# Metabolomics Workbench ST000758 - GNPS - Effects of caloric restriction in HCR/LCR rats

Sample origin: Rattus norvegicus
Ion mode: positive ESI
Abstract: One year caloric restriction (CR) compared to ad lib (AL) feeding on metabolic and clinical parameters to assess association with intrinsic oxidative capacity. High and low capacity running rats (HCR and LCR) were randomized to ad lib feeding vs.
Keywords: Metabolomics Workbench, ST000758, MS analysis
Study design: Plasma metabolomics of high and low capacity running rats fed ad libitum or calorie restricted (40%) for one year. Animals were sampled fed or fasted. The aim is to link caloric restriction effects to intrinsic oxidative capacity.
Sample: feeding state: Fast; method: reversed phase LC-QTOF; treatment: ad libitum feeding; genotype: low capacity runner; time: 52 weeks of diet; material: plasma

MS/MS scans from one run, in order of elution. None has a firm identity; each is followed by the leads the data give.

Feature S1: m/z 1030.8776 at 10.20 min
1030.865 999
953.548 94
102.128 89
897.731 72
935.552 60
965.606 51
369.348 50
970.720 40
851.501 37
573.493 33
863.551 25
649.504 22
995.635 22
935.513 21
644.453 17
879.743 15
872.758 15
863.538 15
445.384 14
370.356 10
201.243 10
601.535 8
Best ion formula, uncertain: C67H116NO6+.

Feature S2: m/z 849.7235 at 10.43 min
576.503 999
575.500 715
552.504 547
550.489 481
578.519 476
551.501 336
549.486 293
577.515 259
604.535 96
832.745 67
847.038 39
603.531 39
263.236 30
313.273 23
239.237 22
Best ion formula, uncertain: C52H97O8+. Much of the strong signal is not assigned to this ion.

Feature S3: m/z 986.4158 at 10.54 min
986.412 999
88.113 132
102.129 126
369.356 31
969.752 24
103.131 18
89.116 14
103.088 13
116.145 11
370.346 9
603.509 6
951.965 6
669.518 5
By mass alone: 116.145 C7H18N+, 102.129 C6H16N+, 88.113 C5H14N+.

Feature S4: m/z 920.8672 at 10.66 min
920.859 999 C58H114NO6+ precursor
88.113 191
575.508 16
578.521 13
577.519 8 C37H69O4+
575.482 7
604.524 7
647.494 5
647.566 5
Best ion formula, uncertain: C58H114NO6+. Class: Glycerolipids. This scan alone may not settle the call.

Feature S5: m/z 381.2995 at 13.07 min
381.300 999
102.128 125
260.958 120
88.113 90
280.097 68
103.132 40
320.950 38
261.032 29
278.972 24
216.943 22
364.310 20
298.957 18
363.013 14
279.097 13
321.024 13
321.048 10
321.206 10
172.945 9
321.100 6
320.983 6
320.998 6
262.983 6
By mass alone: 102.128 C6H16N+, 88.113 C5H14N+.

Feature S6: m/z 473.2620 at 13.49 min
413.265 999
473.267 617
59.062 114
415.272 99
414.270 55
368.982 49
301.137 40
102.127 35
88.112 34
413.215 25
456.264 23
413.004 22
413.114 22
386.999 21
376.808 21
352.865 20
Tentative formulas, best first: C30H37N2OS+ (48% of fragment height).

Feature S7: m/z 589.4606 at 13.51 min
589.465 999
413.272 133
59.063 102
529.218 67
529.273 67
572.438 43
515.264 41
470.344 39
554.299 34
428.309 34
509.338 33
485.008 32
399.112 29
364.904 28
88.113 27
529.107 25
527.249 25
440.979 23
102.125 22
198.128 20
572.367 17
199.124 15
Neutral losses: NH3 to 572.438. By mass alone: 88.113 C5H14N+.

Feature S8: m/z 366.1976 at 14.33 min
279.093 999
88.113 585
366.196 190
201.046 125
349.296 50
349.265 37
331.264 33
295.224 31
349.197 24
Tentative formulas, best first: C25H24N3+ (65% of fragment height). By mass alone: 88.113 C5H14N+.

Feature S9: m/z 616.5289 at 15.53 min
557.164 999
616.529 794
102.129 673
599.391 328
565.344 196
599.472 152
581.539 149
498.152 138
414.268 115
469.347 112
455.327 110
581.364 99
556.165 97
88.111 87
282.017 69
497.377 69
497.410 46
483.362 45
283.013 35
By mass alone: 102.129 C6H16N+, 88.111 C5H14N+.

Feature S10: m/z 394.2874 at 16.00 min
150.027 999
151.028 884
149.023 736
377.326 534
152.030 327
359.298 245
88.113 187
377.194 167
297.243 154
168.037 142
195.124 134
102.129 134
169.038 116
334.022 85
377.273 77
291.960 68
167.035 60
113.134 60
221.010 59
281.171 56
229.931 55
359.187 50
By mass alone: 113.134 C8H17+, 102.129 C6H16N+, 88.113 C5H14N+.

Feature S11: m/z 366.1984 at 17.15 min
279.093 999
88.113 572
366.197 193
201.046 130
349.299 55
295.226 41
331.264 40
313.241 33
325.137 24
Tentative formulas, best first: C24H29ClN+ (67% of fragment height). By mass alone: 88.113 C5H14N+.

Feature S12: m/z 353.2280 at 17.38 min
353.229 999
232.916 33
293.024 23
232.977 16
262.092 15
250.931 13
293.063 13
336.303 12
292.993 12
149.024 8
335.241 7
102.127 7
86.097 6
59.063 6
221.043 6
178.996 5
By mass alone: 102.127 C6H16N+, 86.097 C5H12N+.

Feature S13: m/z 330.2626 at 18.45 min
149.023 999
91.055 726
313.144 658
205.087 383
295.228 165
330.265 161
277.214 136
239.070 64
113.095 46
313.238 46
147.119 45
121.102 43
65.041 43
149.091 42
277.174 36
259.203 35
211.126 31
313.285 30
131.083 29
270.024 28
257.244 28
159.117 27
The ion is C18H36NO4+.
